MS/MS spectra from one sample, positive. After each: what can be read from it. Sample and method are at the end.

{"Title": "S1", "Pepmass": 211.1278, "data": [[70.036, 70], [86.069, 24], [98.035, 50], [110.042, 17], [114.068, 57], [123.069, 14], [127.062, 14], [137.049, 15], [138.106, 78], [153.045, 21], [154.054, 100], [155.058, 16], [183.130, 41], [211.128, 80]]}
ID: No annotation. RT 69 s.

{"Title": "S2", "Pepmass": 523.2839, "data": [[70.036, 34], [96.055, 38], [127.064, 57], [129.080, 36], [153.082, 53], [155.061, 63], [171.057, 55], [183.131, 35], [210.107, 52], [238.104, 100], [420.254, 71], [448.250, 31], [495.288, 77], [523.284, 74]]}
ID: Losses from the precursor: CO to 495.288, C2H5NO2 to 448.250. Low-mass fragments fit 155.061 C10H7N2+. RT 143 s.

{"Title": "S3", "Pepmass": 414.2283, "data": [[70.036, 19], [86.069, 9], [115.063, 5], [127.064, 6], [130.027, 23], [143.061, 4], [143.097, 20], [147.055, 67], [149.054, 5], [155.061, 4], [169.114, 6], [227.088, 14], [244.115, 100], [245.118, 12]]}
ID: Reads as magnesium adduct ion (MgC18H36N3O4S+). RT 77 s.

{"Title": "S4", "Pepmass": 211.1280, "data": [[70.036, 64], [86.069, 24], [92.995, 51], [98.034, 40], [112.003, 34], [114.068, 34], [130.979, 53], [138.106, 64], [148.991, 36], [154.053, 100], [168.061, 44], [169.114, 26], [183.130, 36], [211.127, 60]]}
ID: Unknown. RT 111 s.

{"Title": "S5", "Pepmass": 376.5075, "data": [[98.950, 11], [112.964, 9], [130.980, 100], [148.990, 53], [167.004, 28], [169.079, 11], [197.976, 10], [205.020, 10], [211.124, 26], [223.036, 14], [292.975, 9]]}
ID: Likely inorganic or metal-containing ion. RT 3 s.

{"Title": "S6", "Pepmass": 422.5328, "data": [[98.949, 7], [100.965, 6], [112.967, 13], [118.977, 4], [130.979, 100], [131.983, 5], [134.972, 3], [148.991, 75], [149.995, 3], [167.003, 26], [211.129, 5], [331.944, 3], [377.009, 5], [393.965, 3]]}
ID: Likely inorganic or metal-containing ion. RT 4 s.

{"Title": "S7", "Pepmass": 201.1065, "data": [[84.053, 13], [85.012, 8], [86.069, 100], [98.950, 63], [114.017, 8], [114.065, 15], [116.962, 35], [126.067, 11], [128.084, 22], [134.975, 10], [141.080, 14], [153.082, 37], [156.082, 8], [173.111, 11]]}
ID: Losses from the precursor: CO to 173.111. RT 41 s.

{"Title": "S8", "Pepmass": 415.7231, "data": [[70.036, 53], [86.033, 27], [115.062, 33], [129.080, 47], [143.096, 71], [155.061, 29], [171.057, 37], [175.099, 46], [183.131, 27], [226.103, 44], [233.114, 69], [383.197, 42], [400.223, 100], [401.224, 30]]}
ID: Unassigned. RT 145 s.

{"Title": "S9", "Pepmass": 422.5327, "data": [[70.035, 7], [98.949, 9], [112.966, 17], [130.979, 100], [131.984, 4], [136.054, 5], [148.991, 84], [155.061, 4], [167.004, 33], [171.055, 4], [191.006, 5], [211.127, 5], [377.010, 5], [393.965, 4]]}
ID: Likely inorganic or metal-containing ion. RT 68 s.

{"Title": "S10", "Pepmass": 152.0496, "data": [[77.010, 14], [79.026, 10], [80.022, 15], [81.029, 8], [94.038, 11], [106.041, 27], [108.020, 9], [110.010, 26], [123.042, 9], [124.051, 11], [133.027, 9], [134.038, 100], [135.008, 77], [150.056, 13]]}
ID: Losses from the precursor: H2O to 134.038. RT 21 s.

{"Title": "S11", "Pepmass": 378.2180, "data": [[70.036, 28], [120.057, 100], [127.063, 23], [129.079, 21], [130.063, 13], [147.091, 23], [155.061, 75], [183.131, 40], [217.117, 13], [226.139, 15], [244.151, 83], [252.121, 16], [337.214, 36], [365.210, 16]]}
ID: Low-mass fragments fit 155.061 C10H7N2+, 147.091 C9H11N2+. RT 166 s.

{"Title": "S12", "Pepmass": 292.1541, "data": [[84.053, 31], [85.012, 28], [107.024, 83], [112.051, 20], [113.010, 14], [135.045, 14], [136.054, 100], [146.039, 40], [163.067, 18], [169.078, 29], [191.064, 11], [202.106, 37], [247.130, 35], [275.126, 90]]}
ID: Losses from the precursor: NH3 to 275.126. Low-mass fragments fit 112.051 C4H6N3O+. RT 24 s.

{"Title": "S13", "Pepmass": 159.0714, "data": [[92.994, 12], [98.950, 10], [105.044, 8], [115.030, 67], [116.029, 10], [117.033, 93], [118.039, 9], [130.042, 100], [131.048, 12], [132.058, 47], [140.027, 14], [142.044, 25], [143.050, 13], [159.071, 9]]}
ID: Losses from the precursor: NH3 to 142.044. RT 50 s.

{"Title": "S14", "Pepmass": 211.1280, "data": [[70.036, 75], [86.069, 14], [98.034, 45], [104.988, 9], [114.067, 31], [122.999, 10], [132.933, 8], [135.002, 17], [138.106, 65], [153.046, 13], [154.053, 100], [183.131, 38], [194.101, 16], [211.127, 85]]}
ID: Losses from the precursor: NH3 to 194.101. Low-mass fragments fit 114.067 C4H8N3O+. RT 7 s.

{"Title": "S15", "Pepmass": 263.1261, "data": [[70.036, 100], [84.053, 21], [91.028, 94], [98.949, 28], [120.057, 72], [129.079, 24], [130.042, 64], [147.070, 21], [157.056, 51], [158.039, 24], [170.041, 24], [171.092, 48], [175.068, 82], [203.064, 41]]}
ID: No confident match or formula. RT 70 s.

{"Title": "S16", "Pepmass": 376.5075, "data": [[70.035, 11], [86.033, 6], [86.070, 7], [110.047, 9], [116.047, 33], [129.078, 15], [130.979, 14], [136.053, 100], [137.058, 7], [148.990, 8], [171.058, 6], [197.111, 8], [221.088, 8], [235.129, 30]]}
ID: Likely inorganic or metal-containing ion. A better scan would help confirm this. RT 112 s.

{"Title": "S17", "Pepmass": 644.0117, "data": [[133.999, 7], [147.090, 5, "C7H12N2Na+"], [171.059, 5, "C7H11N2OS+"], [175.101, 17], [191.060, 16], [203.033, 7], [217.043, 4], [219.066, 12], [235.043, 4], [280.078, 4], [365.099, 9, "C17H13N6O4+"], [641.349, 4], [642.306, 5], [644.012, 100, "C21H20BrN9NaO5S2+ (precursor)"]]}
ID: Tentative composition C21H20BrN9NaO5S2+. RT 15 s.

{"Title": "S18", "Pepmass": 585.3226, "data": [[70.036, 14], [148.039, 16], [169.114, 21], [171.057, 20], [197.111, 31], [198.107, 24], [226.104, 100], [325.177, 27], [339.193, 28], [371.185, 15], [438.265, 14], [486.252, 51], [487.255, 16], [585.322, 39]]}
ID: No annotation. RT 155 s.

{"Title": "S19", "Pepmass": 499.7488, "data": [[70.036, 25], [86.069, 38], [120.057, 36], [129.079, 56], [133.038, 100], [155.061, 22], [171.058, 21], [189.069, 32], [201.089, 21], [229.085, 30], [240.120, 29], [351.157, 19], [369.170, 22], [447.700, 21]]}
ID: No annotation. RT 170 s.

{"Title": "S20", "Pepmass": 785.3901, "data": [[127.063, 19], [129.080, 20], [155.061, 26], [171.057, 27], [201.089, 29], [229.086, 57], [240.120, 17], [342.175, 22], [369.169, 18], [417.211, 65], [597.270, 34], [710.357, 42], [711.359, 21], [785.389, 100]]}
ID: Losses from the precursor: C2H5NO2 to 710.357. Low-mass fragments fit 155.061 C10H7N2+. RT 163 s.

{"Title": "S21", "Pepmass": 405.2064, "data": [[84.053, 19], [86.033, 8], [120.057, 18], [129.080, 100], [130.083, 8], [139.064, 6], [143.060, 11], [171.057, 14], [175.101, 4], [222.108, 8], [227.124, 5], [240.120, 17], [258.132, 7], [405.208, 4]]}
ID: Reads as magnesium adduct ion (MgC14H34N2O8Na+). RT 132 s.

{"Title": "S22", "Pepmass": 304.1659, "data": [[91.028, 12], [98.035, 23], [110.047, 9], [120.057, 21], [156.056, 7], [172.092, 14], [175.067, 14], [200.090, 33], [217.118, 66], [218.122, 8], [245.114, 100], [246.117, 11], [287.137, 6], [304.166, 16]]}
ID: Reads as magnesium adduct ion (MgC14H29O3Cl+). RT 62 s.

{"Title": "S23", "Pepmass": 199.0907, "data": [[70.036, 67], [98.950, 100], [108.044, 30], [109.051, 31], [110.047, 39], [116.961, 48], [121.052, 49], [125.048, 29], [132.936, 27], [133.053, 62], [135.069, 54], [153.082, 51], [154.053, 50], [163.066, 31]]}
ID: Low-mass fragments fit 108.044 C6H6NO+. RT 30 s.

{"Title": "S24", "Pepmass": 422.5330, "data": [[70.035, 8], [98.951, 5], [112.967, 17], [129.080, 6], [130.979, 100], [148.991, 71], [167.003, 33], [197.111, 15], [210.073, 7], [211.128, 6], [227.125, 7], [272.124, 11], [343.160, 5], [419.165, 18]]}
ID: Likely inorganic or metal-containing ion. A better scan would help confirm this. RT 114 s.

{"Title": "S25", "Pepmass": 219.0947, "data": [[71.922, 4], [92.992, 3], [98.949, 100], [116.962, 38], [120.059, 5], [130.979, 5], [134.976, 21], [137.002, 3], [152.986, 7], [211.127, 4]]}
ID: Likely inorganic or metal-containing ion. RT 114 s.

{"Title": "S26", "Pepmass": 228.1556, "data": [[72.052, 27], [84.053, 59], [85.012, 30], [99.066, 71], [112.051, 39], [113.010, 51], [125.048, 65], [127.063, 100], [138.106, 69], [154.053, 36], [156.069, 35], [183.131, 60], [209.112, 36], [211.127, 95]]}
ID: Low-mass fragments fit 99.066 C3H7N4+. RT 25 s.

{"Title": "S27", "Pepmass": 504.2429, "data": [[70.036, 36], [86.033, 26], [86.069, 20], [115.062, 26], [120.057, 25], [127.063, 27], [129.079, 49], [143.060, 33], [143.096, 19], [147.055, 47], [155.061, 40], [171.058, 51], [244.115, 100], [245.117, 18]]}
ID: Low-mass fragments fit 143.060 C9H7N2+. RT 154 s.

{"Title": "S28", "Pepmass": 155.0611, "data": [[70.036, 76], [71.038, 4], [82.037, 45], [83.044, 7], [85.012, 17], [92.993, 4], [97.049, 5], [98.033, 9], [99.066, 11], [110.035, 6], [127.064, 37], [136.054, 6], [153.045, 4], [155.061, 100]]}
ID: No confident match or formula. RT 25 s.

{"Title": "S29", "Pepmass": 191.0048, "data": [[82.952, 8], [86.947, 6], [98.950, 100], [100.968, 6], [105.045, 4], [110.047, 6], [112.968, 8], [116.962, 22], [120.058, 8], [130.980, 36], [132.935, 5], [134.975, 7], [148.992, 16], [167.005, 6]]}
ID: Likely inorganic or metal-containing ion. RT 120 s.

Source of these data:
Source given for the study: Skin microbe isolates
Mass spectrometer: impact HD
Sample metadata: setting: human skin isolate; medium: TSB; material: culture extract of skin isolate; extract: SPE HLB, 100% MeOH elution
Dataset: Human Skin Microbiome Isolates
Keywords: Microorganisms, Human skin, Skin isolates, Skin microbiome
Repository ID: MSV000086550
